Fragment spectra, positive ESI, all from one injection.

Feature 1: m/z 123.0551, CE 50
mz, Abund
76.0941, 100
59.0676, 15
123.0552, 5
Ion formula probably C6H7N2O+. Much of the strong signal is not assigned to this ion. The spectrum may be mixed. Observed at 6.9 min.

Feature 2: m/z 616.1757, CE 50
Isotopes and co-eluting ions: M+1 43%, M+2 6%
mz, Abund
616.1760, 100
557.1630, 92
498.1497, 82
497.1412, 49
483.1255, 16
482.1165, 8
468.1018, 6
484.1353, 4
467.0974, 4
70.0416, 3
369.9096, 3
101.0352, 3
Ranked ion formulas (unconfirmed): C28H30N3O13+ 0.09. Observed at 6.9 min.

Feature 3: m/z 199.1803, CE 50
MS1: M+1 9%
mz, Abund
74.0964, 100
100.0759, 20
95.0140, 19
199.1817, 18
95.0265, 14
Assigned ions: 100.0759 C5H10NO+, 74.0964 C4H12N+. Likely formula C11H22N2O ([M+H]+, ion C11H23N2O+). Observed at 6.9 min.
Possible structures for C11H22N2O [M+H]+ (probability): 3-cyclohexyl-1,1-diethylurea, CCN(CC)C(=O)NC1CCCCC1 (37%) | other (63%)

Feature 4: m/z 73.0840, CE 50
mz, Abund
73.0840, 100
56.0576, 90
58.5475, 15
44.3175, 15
Composition C4H10N+; not identified further. The selected precursor is its M+1 isotope peak. Observed at 6.9 min.

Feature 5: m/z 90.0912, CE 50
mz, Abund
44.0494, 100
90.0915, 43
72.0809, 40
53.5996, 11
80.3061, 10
Likely formula C4H11NO ([M+H]+, ion C4H12NO+). The spectrum may be mixed. Observed at 6.9 min.
Possible structures for C4H11NO [M+H]+ (probability): Dimethylethanolamine, CN(C)CCO (38%) | 2-(ethylamino)ethanol, CCNCCO (12%) | 3-(methylamino)propan-1-ol, CNCCCO (4%) | other (46%)

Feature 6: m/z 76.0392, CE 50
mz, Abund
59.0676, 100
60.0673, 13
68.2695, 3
Ion formula probably C2H6NO2+. Much of the strong signal is not assigned to this ion. The spectrum may be mixed. Observed at 6.9 min.

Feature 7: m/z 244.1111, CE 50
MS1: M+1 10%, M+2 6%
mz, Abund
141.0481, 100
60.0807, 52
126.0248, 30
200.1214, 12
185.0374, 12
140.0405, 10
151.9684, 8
Likely S-methyl-ergothioneine, CSc1ncc(CC(C(=O)[O-])[N+](C)(C)C)[nH]1 (C10H17N3O2S, [M+H]+). Observed at 6.9 min.
Possible structures for C10H17N3O2S [M+H]+ (probability): S-methyl-ergothioneine, CSc1ncc(CC(C(=O)[O-])[N+](C)(C)C)[nH]1 (80%) | other (20%)

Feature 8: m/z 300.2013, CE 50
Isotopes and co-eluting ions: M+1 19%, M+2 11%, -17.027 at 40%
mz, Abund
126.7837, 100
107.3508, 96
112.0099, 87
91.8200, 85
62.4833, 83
Ion formula probably C12H30NO7+. This ion alone may not settle the call. Much of the strong signal is not assigned to this ion. Observed at 6.9 min.

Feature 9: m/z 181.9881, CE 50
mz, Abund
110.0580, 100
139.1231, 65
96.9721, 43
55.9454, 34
Likely inorganic or metal-containing ion. This scan alone may not settle the call. The spectrum may be mixed. Observed at 6.9 min.

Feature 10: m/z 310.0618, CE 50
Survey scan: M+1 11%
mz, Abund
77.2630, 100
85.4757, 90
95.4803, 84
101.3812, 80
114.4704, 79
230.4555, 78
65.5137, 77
Composition C11H17KN3O3S+; not identified further. This ion alone may not settle the call. Much of the strong signal is not assigned to this ion. Observed at 6.9 min.

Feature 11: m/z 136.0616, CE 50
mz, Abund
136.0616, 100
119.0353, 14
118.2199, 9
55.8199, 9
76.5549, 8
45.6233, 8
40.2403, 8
Composition C5H6N5+; not identified further. This scan alone may not settle the call. Observed at 6.9 min.

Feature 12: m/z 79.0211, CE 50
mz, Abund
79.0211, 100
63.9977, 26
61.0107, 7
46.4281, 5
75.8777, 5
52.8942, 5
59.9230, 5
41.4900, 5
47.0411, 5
Likely Dimethyl sulfoxide, C[S+](C)[O-] (C2H6OS, [M+H]+). This scan alone may not settle the call. Observed at 6.9 min.
Possible structures for C2H6OS [M+H]+ (probability): Dimethyl sulfoxide, C[S+](C)[O-] (73%) | 2-Mercaptoethanol, OCCS (11%) | other (16%)

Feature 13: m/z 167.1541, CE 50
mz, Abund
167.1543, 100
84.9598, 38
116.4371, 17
Composition C10H19N2+; not identified further. This ion alone may not settle the call. The spectrum may be mixed. Observed at 6.9 min.

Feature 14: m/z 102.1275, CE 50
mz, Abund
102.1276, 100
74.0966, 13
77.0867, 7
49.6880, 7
Composition C6H16N+; not identified further. This scan alone may not settle the call. Observed at 6.9 min.

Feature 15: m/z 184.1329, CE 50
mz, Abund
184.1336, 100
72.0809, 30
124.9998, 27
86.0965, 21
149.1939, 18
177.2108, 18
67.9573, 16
Likely formula C10H17NO2 ([M+H]+, ion C10H18NO2+). The spectrum may be mixed. Observed at 6.9 min.

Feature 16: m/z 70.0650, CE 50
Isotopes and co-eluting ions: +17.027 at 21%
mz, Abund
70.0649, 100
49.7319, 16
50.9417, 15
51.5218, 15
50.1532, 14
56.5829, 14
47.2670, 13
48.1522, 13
Composition C4H8N+; not identified further. This scan alone may not settle the call. Observed at 6.9 min.

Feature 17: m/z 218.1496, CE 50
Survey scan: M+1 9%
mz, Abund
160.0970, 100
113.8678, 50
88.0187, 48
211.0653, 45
Ion formula probably C9H20N3O3+. This scan alone may not settle the call. Observed at 6.9 min.

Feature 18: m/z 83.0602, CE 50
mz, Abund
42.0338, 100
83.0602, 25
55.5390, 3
Composition C4H7N2+; not identified further. This scan alone may not settle the call. Observed at 6.9 min.

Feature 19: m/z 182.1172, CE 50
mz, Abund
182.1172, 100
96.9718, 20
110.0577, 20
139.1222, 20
Ion formula probably C10H16NO2+. The spectrum may be mixed. Observed at 6.9 min.

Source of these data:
Organism or sample type: Homo sapiens (uninfected)
MS platform: Thermo Orbitrap Exploris 240
Run details: material: red blood cells; health: uninfected; dose: 41 µM; time: 8 h; chromatography: HILIC; Atlantis Premier BEH Z-HILIC (100 x 2.1mm, 1.7um)
Study: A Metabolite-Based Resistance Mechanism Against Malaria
